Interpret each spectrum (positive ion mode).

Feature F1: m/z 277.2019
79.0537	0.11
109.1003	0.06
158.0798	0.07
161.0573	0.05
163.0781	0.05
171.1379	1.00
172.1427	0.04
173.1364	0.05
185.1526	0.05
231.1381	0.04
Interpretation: Ion formula probably C14H29O5+. This scan alone may not settle the call. Retention time: 4.8 min.
Peak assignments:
79.0537 C6H7+
109.1003 C8H13+
171.1379 C10H19O2+
185.1526 C11H21O2+ (C3H8O3 lost)

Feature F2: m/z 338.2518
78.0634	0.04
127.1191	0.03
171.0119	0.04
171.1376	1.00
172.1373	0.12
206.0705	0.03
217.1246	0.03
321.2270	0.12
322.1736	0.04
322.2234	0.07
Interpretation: Ion formula probably C16H36NO6+. Another ion of the same compound would help confirm this. Retention time: 4.9 min.
Peak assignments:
171.1376 C10H19O2+
321.2270 C16H33O6+ (NH3 lost)
322.2234 C15H32NO6+ (CH4 lost)

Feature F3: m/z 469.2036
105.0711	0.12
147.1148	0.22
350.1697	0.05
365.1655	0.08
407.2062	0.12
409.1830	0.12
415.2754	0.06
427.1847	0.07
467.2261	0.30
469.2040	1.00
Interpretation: Ion formula probably C21H34NaO10+. Retention time: 4.9 min.

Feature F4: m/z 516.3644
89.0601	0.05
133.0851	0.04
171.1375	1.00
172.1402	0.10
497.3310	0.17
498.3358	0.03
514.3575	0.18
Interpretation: Candidate ion formulas, none certain: C26H50N3O7+, score 0.23. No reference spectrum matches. Retention time: 5.0 min.

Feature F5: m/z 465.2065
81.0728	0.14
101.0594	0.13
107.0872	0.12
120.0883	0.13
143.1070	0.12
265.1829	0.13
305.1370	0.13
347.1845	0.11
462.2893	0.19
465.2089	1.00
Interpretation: Ion formula probably C22H34NaO9+. This scan alone may not settle the call. Retention time: 4.8 min.

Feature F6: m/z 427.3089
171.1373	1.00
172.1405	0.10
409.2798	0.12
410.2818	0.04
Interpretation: Candidate ion formulas, none certain: C25H39N4O2+, score 0.21. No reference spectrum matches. Retention time: 4.9 min.

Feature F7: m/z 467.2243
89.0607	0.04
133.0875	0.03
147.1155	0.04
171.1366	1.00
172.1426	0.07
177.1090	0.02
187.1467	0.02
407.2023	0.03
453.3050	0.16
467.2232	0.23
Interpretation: Ion formula probably C22H36NaO9+. This scan alone may not settle the call. Retention time: 4.9 min.
Peak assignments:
171.1366 C10H19O2+
467.2232 C22H36NaO9+ (precursor)

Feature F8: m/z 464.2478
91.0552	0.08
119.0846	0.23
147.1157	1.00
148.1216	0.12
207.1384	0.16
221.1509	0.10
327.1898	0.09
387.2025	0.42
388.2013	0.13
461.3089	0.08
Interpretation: C21H38NO10+; most likely C21H34O10 as [M+NH4]+. No structure assigned. This scan alone may not settle the call. Retention time: 4.9 min.
Peak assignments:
119.0846 C9H11+
147.1157 C11H15+
207.1384 C13H19O2+
387.2025 C19H31O8+ (C2H7NO2 lost)

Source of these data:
Organism: Homo sapiens
MS platform: maXis impact HD
Sample: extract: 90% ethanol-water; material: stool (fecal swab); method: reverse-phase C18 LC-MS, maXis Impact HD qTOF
Title: American Gut Phase 1 - Metabolomics
